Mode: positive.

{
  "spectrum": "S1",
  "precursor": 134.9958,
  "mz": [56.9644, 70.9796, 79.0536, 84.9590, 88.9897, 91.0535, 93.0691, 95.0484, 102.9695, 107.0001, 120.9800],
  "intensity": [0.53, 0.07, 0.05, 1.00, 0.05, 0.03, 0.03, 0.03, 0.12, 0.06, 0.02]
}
Likely calcium adduct ion: CaC2H7O4+. RT = 6.8 min

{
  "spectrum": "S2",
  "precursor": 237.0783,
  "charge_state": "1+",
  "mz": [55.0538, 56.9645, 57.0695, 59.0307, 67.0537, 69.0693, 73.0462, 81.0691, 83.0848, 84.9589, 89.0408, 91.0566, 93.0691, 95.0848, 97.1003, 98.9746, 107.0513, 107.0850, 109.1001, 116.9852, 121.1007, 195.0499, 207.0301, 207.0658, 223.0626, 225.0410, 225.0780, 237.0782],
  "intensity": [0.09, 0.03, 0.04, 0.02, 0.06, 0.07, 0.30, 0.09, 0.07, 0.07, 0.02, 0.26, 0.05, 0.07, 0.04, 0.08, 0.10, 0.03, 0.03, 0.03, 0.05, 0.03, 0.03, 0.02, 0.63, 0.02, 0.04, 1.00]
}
Likely siloxane background ion. RT = 6.8 min

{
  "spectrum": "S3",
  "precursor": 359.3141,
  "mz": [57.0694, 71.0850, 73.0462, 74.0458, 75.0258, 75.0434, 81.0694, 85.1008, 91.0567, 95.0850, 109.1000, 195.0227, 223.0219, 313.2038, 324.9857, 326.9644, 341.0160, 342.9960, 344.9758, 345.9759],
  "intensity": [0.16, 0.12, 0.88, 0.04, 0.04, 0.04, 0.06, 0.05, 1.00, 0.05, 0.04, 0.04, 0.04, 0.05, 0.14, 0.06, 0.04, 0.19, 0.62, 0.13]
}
The ion is C21H43O4+. Much of the strong signal is not assigned to this ion. RT = 6.8 min

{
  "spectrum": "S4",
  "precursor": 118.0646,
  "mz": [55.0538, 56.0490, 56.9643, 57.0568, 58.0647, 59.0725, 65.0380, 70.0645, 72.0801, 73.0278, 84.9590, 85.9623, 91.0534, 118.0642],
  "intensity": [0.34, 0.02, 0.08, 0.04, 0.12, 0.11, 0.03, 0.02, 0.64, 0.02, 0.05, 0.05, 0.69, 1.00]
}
Best ion formula, uncertain: C8H8N+. RT = 6.8 min

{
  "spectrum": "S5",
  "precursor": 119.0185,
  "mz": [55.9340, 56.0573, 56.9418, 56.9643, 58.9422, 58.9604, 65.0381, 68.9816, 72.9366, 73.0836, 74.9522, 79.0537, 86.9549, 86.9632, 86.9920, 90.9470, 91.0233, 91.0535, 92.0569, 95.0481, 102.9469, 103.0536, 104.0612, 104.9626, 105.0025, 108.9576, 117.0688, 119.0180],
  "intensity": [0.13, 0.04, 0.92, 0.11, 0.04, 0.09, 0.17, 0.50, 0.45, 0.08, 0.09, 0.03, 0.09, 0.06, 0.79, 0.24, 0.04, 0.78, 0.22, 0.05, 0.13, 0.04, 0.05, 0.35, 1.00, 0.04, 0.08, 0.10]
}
Likely inorganic or metal-containing ion. RT = 6.9 min

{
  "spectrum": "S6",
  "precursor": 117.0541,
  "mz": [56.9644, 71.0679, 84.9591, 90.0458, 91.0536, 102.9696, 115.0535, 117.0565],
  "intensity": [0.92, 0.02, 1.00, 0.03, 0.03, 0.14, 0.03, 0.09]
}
Best ion formula, uncertain: C5H9O3+. The call may need more than this one scan. Much of the strong signal is not assigned to this ion. RT = 6.9 min

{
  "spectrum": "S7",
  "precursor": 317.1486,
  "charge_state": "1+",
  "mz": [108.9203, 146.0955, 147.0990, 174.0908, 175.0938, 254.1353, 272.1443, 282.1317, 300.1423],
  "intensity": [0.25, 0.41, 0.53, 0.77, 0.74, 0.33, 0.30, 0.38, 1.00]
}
The ion is C17H21N2O4+. A better scan would help confirm this. Much of the strong signal is not assigned to this ion. RT = 6.9 min

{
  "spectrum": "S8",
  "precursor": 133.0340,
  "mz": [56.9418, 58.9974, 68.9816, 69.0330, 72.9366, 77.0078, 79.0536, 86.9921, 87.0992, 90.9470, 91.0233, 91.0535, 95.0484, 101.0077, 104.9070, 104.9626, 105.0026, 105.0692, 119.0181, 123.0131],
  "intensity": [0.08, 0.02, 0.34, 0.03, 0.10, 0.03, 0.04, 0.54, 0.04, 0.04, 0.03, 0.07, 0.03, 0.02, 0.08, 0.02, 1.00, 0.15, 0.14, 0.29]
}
Likely magnesium adduct ion: MgC3H9O4+. RT = 6.9 min

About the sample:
Source: Homo sapiens
MS platform: Orbitrap Fusion Lumos
Study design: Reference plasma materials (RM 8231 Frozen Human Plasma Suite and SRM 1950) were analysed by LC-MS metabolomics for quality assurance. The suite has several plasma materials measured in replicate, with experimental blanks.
Run details: extract: cold ethanol protein precipitation; material: plasma (NIST RM 8231 suite); method: C18 HSS T3, positive mode; group: suite 1 material C
Dataset: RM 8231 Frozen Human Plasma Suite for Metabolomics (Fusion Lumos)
